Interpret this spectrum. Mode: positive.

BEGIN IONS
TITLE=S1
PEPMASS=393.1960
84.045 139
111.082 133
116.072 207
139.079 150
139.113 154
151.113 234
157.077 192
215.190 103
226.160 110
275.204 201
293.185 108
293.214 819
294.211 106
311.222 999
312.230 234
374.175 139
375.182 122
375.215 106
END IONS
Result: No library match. Candidate ion formulas, none certain: C17H34N2O4PS+ (score 0.27, explains 84%). Small ions: 139.113 C9H15O+, 116.072 C5H10NO2+, 111.082 C7H11O+. Retention time: 171 s.

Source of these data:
Organism: Mus musculus
Instrument: maXis
Preparation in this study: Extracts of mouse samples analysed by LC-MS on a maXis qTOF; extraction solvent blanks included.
Model: MUP-uPA
Genotype: Cd8a knockout
Data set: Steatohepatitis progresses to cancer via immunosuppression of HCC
